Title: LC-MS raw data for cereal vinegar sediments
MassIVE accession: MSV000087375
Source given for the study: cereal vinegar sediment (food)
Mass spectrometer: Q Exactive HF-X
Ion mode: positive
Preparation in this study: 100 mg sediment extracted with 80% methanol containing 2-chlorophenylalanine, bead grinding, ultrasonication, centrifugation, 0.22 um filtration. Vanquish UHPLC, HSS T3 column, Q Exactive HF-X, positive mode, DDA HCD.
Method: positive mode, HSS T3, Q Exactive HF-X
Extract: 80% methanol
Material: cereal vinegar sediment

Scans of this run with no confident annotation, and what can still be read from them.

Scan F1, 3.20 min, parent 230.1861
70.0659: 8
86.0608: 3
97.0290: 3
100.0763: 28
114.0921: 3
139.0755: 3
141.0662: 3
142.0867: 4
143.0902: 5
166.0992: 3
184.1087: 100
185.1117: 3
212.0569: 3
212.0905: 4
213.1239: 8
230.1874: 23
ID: Ion formula probably C11H24N3O2+.

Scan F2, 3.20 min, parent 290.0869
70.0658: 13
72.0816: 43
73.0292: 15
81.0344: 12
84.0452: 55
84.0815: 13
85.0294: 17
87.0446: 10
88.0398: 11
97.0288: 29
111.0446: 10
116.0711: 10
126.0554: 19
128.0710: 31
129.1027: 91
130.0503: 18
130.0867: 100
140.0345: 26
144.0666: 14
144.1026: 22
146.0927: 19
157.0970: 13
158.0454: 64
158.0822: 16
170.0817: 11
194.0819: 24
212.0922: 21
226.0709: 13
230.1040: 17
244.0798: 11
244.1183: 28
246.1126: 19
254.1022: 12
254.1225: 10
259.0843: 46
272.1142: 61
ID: Neutral losses: CH2O2 + H2O to 226.0709, C5H8O4 to 158.0454. Low-mass fragments fit 170.0817 C8H12NO3+, 158.0822 C7H12NO3+, 144.1026 C7H14NO2+, 144.0666 C6H10NO3+, 140.0345 C6H6NO3+, 130.0867 C6H12NO2+, 130.0503 C5H8NO3+, 128.0710 C6H10NO2+, 126.0554 C6H8NO2+, 116.0711 C5H10NO2+, 111.0446 C6H7O2+, 97.0288 C5H5O2+, 88.0398 C3H6NO2+, 87.0446 C4H7O2+, 85.0294 C4H5O2+, 84.0815 C5H10N+, 84.0452 C4H6NO+, 81.0344 C5H5O+, 73.0292 C3H5O2+, 72.0816 C4H10N+, 70.0658 C4H8N+. Possible markers: 84.0452 (glutamate or glutamine fragment).

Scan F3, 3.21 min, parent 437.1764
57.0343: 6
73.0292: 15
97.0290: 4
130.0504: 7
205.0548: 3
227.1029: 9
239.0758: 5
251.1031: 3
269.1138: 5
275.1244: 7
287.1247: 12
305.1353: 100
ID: Ion C17H29N2O11+, likely [M+H]+ of C17H28N2O11; structure open. Estimated probability 0.71.
Annotated peaks: m/z 305.1353 C12H21N2O7+ | m/z 287.1247 C12H19N2O6+ | m/z 275.1244 C11H19N2O6+ | m/z 269.1138 C12H17N2O5+ | m/z 227.1029 C10H15N2O4+ | m/z 130.0504 C5H8NO3+ | m/z 97.0290 C5H5O2+ | m/z 73.0292 C3H5O2+ | m/z 57.0343 C3H5O+

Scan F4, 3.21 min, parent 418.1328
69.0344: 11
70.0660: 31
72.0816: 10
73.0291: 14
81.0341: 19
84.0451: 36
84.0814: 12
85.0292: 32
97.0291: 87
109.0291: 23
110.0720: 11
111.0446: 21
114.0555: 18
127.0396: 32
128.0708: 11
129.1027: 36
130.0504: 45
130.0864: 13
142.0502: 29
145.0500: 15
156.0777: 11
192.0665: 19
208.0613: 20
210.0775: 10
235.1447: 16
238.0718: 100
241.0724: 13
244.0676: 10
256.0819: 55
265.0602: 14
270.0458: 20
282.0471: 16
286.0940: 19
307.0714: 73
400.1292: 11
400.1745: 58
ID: Ion formula probably C17H24NO11+. Another ion of the same compound would help confirm this. Estimated probability 0.66.
Annotated peaks: m/z 286.0940 C12H16NO7+ | m/z 282.0471 C8H12NO10+ | m/z 270.0458 C7H12NO10+ | m/z 265.0602 C12H11NO6+• | m/z 256.0819 C11H14NO6+ | m/z 244.0676 C6H14NO9+ | m/z 241.0724 C11H13O6+ | m/z 238.0718 C11H12NO5+ | m/z 210.0775 C10H12NO4+ | m/z 208.0613 C10H10NO4+ | m/z 192.0665 C10H10NO3+ | m/z 145.0500 C6H9O4+ | m/z 142.0502 C6H8NO3+ | m/z 130.0864 C6H12NO2+ | m/z 130.0504 C5H8NO3+ | m/z 128.0708 C6H10NO2+ | m/z 127.0396 C6H7O3+ | m/z 114.0555 C5H8NO2+ | m/z 111.0446 C6H7O2+ | m/z 109.0291 C6H5O2+ | m/z 97.0291 C5H5O2+ | m/z 85.0292 C4H5O2+ | m/z 84.0814 C5H10N+ | m/z 84.0451 C4H6NO+ | m/z 81.0341 C5H5O+ | m/z 73.0291 C3H5O2+ | m/z 72.0816 C4H10N+ | m/z 70.0660 C4H8N+ | m/z 69.0344 C4H5O+

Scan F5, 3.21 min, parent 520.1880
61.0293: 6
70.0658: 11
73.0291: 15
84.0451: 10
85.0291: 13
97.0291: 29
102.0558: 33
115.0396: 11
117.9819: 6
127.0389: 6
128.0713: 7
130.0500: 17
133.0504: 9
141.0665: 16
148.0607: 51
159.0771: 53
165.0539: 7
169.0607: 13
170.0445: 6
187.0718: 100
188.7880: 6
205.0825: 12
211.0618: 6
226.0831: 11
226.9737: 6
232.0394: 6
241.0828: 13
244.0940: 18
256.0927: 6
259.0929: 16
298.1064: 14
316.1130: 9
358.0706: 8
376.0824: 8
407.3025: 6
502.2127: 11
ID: Formula candidates: C19H30N5O12+ (96% of fragment height). Low-mass fragments fit 159.0771 C6H11N2O3+, 141.0665 C6H9N2O2+, 133.0504 C5H9O4+, 130.0500 C5H8NO3+, 128.0713 C6H10NO2+, 115.0396 C5H7O3+, 102.0558 C4H8NO2+, 97.0291 C5H5O2+, 85.0291 C4H5O2+, 84.0451 C4H6NO+, 73.0291 C3H5O2+, 70.0658 C4H8N+, 61.0293 C2H5O2+.

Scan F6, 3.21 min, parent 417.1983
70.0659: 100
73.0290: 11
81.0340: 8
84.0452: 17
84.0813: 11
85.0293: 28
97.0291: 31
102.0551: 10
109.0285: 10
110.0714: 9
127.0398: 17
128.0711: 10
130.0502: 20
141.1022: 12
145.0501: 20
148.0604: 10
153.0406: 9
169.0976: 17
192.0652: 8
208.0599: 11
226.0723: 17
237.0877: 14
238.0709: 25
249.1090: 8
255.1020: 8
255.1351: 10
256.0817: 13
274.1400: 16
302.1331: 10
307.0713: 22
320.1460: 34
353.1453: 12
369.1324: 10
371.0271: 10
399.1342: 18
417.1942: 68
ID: Formula candidates: C17H29N4O8+ (83% of fragment height). The first would be C17H28N4O8 as [M+H]+. Assuming C17H29N4O8+: fragment formulas: 320.1460 C12H22N3O7+, 274.1400 C11H20N3O5+, 255.1351 C12H19N2O4+, 249.1090 C9H17N2O6+, 237.0877 C11H13N2O4+, 226.0723 C10H12NO5+, 169.0976 C8H13N2O2+, 148.0604 C5H10NO4+, 145.0501 C6H9O4+, 141.1022 C7H13N2O+, 130.0502 C5H8NO3+, 128.0711 C6H10NO2+, 127.0398 C6H7O3+, 110.0714 C5H8N3+, 109.0285 C6H5O2+, 102.0551 C4H8NO2+, 97.0291 C5H5O2+, 85.0293 C4H5O2+, 84.0813 C5H10N+, 84.0452 C4H6NO+, 81.0340 C5H5O+, 73.0290 C3H5O2+, 70.0659 C4H8N+.

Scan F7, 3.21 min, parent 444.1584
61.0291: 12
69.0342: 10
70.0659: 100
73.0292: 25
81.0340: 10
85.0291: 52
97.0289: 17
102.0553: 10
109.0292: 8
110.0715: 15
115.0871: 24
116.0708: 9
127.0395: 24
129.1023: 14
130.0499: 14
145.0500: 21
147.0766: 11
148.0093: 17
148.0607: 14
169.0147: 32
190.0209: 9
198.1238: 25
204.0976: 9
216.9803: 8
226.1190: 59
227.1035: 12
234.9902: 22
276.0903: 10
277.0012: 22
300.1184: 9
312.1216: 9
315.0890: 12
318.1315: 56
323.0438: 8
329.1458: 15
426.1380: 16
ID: Low-mass fragments fit 147.0766 C5H11N2O3+, 130.0499 C5H8NO3+, 127.0395 C6H7O3+, 116.0708 C5H10NO2+, 115.0871 C5H11N2O+, 110.0715 C5H8N3+, 109.0292 C6H5O2+, 102.0553 C4H8NO2+, 97.0289 C5H5O2+, 85.0291 C4H5O2+, 81.0340 C5H5O+, 73.0292 C3H5O2+, 70.0659 C4H8N+, 69.0342 C4H5O+, 61.0291 C2H5O2+. Possible markers: 110.0715 (histidine immonium), 70.0659 (proline immonium).

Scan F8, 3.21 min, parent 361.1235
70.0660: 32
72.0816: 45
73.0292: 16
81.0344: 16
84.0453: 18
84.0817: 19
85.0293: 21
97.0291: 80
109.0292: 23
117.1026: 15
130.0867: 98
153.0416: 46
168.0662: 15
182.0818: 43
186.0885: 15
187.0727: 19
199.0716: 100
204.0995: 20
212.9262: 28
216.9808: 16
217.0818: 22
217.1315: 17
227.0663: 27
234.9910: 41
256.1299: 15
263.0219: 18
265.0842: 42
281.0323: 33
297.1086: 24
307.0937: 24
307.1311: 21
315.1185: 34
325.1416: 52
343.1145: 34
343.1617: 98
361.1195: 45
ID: Neutral losses: H2O to 343.1145, CH2O2 to 315.1185, CH2O2 + H2O to 297.1086, C6H10O5 to 199.0716. Low-mass fragments fit 168.0662 C8H10NO3+, 130.0867 C6H12NO2+, 117.1026 C5H13N2O+, 109.0292 C6H5O2+, 97.0291 C5H5O2+, 85.0293 C4H5O2+, 84.0817 C5H10N+, 84.0453 C4H6NO+, 81.0344 C5H5O+, 73.0292 C3H5O2+, 72.0816 C4H10N+, 70.0660 C4H8N+. Possible markers: 84.0817 (lysine or pipecolate immonium), 84.0453 (glutamate or glutamine fragment), 70.0660 (proline immonium).

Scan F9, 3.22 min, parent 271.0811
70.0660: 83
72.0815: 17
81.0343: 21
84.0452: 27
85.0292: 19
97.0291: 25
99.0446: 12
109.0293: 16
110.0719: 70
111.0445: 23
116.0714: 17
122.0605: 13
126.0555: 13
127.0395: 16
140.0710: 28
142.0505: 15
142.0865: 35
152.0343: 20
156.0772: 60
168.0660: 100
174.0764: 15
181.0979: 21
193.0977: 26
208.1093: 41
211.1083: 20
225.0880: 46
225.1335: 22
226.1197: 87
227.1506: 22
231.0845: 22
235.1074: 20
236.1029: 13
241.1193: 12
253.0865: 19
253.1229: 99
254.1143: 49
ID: Neutral losses: C6H10O5 to 109.0293. Low-mass fragments fit 156.0772 C6H10N3O2+, 142.0505 C6H8NO3+, 140.0710 C7H10NO2+, 127.0395 C6H7O3+, 126.0555 C6H8NO2+, 122.0605 C7H8NO+, 116.0714 C5H10NO2+, 111.0445 C6H7O2+, 110.0719 C5H8N3+, 109.0293 C6H5O2+, 99.0446 C5H7O2+, 97.0291 C5H5O2+, 85.0292 C4H5O2+, 84.0452 C4H6NO+, 81.0343 C5H5O+, 70.0660 C4H8N+. Possible markers: 110.0719 (histidine immonium), 84.0452 (glutamate or glutamine fragment), 70.0660 (proline immonium).

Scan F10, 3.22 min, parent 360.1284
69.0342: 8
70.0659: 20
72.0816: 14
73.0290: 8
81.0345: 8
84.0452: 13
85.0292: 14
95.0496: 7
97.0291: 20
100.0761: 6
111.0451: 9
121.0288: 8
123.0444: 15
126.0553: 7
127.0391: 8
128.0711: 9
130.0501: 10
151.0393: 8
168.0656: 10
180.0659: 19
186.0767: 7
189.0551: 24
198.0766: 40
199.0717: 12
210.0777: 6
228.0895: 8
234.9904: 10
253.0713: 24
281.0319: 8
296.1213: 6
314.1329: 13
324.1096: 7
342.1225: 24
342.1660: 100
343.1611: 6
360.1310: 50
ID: Ion formula probably C15H22NO9+. Another ion of the same compound would help confirm this. Estimated probability 0.62.
Annotated peaks: m/z 360.1310 C15H22NO9+ (precursor) | m/z 324.1096 C15H18NO7+ (loss of 2 H2O) | m/z 253.0713 C12H13O6+ | m/z 210.0777 C10H12NO4+ | m/z 198.0766 C9H12NO4+ | m/z 189.0551 C11H9O3+ | m/z 186.0767 C8H12NO4+ | m/z 180.0659 C9H10NO3+ | m/z 168.0656 C8H10NO3+ | m/z 151.0393 C8H7O3+ | m/z 130.0501 C5H8NO3+ | m/z 128.0711 C6H10NO2+ | m/z 127.0391 C6H7O3+ | m/z 126.0553 C6H8NO2+ | m/z 123.0444 C7H7O2+ | m/z 121.0288 C7H5O2+ | m/z 111.0451 C6H7O2+ | m/z 100.0761 C5H10NO+ | m/z 97.0291 C5H5O2+ | m/z 95.0496 C6H7O+ | m/z 85.0292 C4H5O2+ | m/z 84.0452 C4H6NO+ | m/z 81.0345 C5H5O+ | m/z 73.0290 C3H5O2+ | m/z 72.0816 C4H10N+ | m/z 70.0659 C4H8N+ | m/z 69.0342 C4H5O+

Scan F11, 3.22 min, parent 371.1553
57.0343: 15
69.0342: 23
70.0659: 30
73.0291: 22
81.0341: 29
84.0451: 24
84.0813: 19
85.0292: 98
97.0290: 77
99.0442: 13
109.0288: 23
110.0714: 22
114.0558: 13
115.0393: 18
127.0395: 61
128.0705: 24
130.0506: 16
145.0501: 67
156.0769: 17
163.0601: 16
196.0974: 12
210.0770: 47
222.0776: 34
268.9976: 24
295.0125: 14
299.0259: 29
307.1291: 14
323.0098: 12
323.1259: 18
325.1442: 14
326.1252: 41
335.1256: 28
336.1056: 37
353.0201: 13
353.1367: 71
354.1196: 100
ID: Low-mass fragments fit 156.0769 C6H10N3O2+, 130.0506 C5H8NO3+, 127.0395 C6H7O3+, 115.0393 C5H7O3+, 114.0558 C5H8NO2+, 110.0714 C5H8N3+, 109.0288 C6H5O2+, 99.0442 C5H7O2+, 97.0290 C5H5O2+, 85.0292 C4H5O2+, 84.0813 C5H10N+, 84.0451 C4H6NO+, 81.0341 C5H5O+, 73.0291 C3H5O2+, 70.0659 C4H8N+, 69.0342 C4H5O+, 57.0343 C3H5O+. Possible markers: 110.0714 (histidine immonium), 84.0813 (lysine or pipecolate immonium), 84.0451 (glutamate or glutamine fragment).

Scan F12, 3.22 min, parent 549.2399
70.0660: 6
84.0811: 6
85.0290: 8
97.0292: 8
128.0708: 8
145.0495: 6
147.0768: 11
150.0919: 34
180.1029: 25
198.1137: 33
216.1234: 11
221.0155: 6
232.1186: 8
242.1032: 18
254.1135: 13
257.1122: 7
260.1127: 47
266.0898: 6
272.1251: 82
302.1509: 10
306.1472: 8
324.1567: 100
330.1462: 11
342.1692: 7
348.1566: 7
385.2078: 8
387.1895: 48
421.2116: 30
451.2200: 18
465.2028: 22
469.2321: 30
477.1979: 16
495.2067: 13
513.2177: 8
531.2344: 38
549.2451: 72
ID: Neutral losses: C6H10O5 to 387.1895. Low-mass fragments fit 150.0919 C9H12NO+, 147.0768 C5H11N2O3+, 128.0708 C6H10NO2+, 97.0292 C5H5O2+, 85.0290 C4H5O2+, 84.0811 C5H10N+, 70.0660 C4H8N+.

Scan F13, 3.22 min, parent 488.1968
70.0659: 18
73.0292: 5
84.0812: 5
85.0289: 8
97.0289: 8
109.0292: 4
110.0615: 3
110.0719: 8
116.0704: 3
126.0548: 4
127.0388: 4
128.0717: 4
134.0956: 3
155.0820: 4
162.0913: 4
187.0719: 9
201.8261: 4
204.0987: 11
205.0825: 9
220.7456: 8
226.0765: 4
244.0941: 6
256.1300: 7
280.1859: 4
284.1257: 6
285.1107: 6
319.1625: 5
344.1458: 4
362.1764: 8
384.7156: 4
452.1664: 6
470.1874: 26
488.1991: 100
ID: Formula candidates: C23H30N5O5S+ (91% of fragment height). Neutral losses: H2O to 470.1874. Low-mass fragments fit 155.0820 C7H11N2O2+, 128.0717 C6H10NO2+, 110.0719 C5H8N3+, 109.0292 C6H5O2+, 97.0289 C5H5O2+, 85.0289 C4H5O2+, 84.0812 C5H10N+, 73.0292 C3H5O2+, 70.0659 C4H8N+. Possible markers: 110.0719 (histidine immonium), 84.0812 (lysine or pipecolate immonium), 70.0659 (proline immonium).

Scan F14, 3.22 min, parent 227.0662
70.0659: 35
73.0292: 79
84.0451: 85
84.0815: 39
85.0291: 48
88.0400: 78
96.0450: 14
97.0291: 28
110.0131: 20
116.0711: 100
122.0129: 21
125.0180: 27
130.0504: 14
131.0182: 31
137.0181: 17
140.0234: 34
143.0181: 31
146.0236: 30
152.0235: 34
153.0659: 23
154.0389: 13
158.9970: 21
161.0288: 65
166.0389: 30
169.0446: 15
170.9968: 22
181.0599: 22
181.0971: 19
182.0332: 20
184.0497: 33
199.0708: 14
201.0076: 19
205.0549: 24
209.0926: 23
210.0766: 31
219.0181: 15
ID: Ion formula probably C9H11N2O5+.

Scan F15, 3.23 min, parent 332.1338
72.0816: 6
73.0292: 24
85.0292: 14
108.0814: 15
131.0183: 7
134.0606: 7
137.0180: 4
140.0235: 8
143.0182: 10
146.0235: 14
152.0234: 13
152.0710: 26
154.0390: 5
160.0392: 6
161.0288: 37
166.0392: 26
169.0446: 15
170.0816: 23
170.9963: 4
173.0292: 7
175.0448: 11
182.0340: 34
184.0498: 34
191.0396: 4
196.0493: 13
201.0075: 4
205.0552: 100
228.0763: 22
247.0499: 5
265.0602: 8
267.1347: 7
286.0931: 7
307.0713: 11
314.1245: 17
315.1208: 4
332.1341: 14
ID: Ion formula probably C14H22NO8+. This scan alone may not settle the call. Much of the strong signal is not assigned to this ion.

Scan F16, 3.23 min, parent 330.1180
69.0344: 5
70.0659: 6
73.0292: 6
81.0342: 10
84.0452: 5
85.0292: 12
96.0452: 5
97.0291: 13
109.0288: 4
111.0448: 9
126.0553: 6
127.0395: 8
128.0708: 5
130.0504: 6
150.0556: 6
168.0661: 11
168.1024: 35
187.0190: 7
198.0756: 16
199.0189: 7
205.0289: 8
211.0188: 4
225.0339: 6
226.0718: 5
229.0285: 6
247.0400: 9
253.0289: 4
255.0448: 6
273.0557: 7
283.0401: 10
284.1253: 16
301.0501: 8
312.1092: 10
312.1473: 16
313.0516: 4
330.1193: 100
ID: Ion formula probably C14H20NO8+. Estimated probability 0.51.
Annotated peaks: m/z 330.1193 C14H20NO8+ (precursor) | m/z 312.1092 C14H18NO7+ (loss of H2O) | m/z 226.0718 C10H12NO5+ | m/z 168.1024 C9H14NO2+ | m/z 168.0661 C8H10NO3+ | m/z 150.0556 C8H8NO2+ | m/z 130.0504 C5H8NO3+ | m/z 128.0708 C6H10NO2+ | m/z 127.0395 C6H7O3+ | m/z 126.0553 C6H8NO2+ | m/z 111.0448 C6H7O2+ | m/z 109.0288 C6H5O2+ | m/z 97.0291 C5H5O2+ | m/z 96.0452 C5H6NO+ | m/z 85.0292 C4H5O2+ | m/z 84.0452 C4H6NO+ | m/z 81.0342 C5H5O+ | m/z 73.0292 C3H5O2+ | m/z 70.0659 C4H8N+ | m/z 69.0344 C4H5O+
